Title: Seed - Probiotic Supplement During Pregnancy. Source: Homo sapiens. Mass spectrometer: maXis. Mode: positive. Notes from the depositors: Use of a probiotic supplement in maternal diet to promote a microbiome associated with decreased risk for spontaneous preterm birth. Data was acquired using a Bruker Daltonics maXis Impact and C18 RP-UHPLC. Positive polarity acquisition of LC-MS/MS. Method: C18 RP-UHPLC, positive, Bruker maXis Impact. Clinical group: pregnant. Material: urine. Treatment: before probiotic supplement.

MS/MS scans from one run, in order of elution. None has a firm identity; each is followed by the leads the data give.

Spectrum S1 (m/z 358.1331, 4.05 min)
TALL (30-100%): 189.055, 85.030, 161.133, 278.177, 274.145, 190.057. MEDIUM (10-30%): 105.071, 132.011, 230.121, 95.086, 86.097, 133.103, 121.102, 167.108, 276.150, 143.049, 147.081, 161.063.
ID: C16H24NO6S+; most likely C16H23NO6S as [M+H]+. No structure assigned. A better scan would help confirm this.
Candidates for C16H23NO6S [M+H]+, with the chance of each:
0.38 Desmethyltetrahydropiperine sulfate, O=C(CCCCc1ccc(O)c(OS(=O)(=O)O)c1)N1CCCCC1
0.06 O=C(CCCCc1ccc(OS(=O)(=O)O)c(O)c1)N1CCCCC1 (in silico)
0.56 none of these
Peaks:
86.097: C5H12N+
95.086: C7H11+
105.071: C8H9+
121.102: C9H13+
132.011: C4H6NO2S+
133.103: C10H13+
147.081: C10H11O+
161.133: C12H17+
167.108: C10H15O2+
230.121: C11H20NO2S+
274.145: C16H20NO3+
278.177: C16H24NO3+

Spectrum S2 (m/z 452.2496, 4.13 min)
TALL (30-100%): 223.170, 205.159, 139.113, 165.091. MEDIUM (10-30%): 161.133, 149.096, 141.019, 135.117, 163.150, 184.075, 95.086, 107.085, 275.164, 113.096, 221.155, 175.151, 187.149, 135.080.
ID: C20H38NO10+; most likely C20H34O10 as [M+NH4]+. No structure assigned.
Peaks:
95.086: C7H11+
107.085: C8H11+
113.096: C7H13O+
135.117: C10H15+
139.113: C9H15O+
141.019: C6H5O4+
149.096: C10H13O+
161.133: C12H17+
165.091: C10H13O2+
184.075: C9H12O4+•
187.149: C14H19+
205.159: C14H21O+
221.155: C14H21O2+
223.170: C14H23O2+

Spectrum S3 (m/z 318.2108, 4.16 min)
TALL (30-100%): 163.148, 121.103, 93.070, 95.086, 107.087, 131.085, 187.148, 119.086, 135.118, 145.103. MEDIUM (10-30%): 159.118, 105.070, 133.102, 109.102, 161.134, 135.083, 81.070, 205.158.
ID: Best ion formula, uncertain: C16H32NO3S+.
Peaks:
81.070: C6H9+
93.070: C7H9+
95.086: C7H11+
105.070: C8H9+
107.087: C8H11+
109.102: C8H13+
119.086: C9H11+
133.102: C10H13+
135.118: C10H15+
159.118: C12H15+
161.134: C12H17+
163.148: C12H19+
187.148: C14H19+

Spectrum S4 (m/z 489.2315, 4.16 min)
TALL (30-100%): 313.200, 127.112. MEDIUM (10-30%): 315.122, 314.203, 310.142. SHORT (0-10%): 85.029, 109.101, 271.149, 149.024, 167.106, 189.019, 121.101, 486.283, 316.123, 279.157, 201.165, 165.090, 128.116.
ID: Precursor loses C6H8O6 to 313.200. By mass alone: 121.101 C9H13+, 109.101 C8H13+, 85.029 C4H5O2+. Formula: undetermined. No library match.

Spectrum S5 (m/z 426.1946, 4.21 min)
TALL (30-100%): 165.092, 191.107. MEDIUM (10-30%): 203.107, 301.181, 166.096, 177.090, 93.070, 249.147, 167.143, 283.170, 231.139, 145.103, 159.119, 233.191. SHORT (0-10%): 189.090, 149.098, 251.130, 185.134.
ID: By mass alone: 145.103 C11H13+, 93.070 C7H9+. Formula: undetermined. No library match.

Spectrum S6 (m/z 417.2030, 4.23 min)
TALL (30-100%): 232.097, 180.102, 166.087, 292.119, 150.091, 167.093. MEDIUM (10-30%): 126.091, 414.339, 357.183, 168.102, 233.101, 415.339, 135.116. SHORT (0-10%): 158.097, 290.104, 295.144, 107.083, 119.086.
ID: C22H29N2O6+; most likely C22H28N2O6 as [M+H]+. No structure assigned.
Peaks:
119.086: C9H11+
158.097: C11H12N+
166.087: C9H12NO2+
167.093: C6H15O5+
168.102: C9H14NO2+
180.102: C10H14NO2+
232.097: C13H14NO3+
290.104: C15H16NO5+
292.119: C15H18NO5+
357.183: C20H25N2O4+

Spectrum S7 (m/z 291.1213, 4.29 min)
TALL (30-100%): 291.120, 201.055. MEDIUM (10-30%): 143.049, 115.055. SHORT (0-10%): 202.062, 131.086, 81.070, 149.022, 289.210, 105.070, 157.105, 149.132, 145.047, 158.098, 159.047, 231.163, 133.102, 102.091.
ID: Best ion formula, uncertain: C14H20NaO5+.

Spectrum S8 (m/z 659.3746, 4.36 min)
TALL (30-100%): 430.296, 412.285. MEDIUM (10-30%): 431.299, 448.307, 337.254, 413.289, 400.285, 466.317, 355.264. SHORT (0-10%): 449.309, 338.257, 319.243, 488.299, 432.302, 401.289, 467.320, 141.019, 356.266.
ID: Tentatively CC(CCC(=O)NCC(=O)O)C1CCC2C3C(O)CC4CC(OC5OC(C(=O)O)C(O)C(O)C5O)CCC4(C)C3CC(O)C12C or a related isomer (C32H51NO12, [M+NH4]+).
Candidates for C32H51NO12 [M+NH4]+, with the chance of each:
0.05 CC(CCC(=O)NCC(=O)O)C1CCC2C3CCC4CC(OC5OC(C(=O)O)C(O)C(O)C5O)CC(O)C4(C)C3CC(O)C12C
0.04 CC(CCC(=O)NCC(=O)O)C1CCC2C3C(O)CC4CC(OC5OC(C(=O)O)C(O)C(O)C5O)CCC4(C)C3CC(O)C12C
0.03 CC(CCC(=O)NCC(=O)O)C1CCC2C3C(OC4OC(C(=O)O)C(O)C(O)C4O)C(O)C4CC(O)CCC4(C)C3CCC12C (in silico)
0.88 none of these
Peaks:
319.243: C24H31+
337.254: C24H33O+
355.264: C24H35O2+
400.285: C25H38NO3+
412.285: C23H40O6+•
430.296: C26H40NO4+
448.307: C26H42NO5+
466.317: C26H44NO6+
